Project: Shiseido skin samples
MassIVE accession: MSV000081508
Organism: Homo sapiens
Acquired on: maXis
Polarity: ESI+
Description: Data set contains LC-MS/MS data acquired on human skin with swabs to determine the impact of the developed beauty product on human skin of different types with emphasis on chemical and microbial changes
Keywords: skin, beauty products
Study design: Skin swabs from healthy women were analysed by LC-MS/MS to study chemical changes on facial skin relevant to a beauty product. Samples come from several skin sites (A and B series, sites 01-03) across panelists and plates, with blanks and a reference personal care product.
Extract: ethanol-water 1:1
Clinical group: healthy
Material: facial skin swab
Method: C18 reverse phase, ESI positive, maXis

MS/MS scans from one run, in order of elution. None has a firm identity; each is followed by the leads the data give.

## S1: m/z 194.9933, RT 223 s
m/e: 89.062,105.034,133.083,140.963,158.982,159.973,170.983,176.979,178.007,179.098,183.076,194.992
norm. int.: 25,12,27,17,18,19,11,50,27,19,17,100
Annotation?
Likely inorganic or metal-containing ion. A better scan would help confirm this.

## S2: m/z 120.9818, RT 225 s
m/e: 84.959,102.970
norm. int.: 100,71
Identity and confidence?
Likely inorganic or metal-containing ion. A better scan would help confirm this.

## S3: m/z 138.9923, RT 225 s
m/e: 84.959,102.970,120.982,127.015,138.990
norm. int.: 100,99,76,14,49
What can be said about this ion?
Likely calcium adduct ion: CaCH7O5+.

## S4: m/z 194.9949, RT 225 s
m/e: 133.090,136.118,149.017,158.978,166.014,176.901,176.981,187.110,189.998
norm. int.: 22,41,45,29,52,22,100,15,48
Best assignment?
Likely inorganic or metal-containing ion. A better scan would help confirm this.

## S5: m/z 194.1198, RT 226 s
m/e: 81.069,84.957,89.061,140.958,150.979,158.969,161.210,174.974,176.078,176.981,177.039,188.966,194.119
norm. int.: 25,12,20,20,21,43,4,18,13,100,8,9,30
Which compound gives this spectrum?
Ion formula probably C11H16NO2+. Much of the strong signal is not assigned to this ion.

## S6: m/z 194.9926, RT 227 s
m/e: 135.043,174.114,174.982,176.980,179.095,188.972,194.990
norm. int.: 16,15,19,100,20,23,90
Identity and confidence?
Likely inorganic or metal-containing ion.

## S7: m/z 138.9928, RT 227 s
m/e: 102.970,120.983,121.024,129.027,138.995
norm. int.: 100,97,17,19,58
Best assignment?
Likely calcium adduct ion: CaCH7O5+. A better scan would help confirm this.

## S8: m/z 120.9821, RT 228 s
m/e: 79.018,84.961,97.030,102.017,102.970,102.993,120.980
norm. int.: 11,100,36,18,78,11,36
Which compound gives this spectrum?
Likely inorganic or metal-containing ion. A better scan would help confirm this.

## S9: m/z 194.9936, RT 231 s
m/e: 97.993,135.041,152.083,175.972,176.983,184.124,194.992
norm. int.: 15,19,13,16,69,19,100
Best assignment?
Likely inorganic or metal-containing ion. A better scan would help confirm this.

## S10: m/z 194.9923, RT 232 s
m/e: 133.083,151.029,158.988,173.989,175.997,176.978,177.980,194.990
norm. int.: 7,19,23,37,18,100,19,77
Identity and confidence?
Ion formula probably C6H4NaO6+. A better scan would help confirm this.

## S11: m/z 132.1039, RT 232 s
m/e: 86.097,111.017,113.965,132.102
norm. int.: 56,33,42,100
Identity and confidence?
Ion formula probably C6H14NO2+.

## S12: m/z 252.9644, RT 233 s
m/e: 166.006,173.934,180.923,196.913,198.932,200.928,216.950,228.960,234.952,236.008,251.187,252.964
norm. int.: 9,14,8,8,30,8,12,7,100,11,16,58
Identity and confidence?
Likely inorganic or metal-containing ion. A better scan would help confirm this.

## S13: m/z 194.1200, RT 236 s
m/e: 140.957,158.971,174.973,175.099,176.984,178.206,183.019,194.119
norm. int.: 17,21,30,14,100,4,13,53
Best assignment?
Likely inorganic or metal-containing ion.

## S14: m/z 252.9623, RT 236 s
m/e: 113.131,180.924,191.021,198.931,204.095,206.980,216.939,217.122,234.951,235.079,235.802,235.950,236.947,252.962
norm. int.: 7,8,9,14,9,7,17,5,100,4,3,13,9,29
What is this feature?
Likely inorganic or metal-containing ion.

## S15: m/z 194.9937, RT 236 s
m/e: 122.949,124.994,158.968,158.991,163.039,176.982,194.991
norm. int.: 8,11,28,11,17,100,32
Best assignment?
Likely inorganic or metal-containing ion. A better scan would help confirm this.

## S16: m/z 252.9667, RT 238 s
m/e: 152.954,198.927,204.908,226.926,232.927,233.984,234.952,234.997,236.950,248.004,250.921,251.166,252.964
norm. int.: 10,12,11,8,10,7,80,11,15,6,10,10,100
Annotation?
Likely inorganic or metal-containing ion. A better scan would help confirm this.
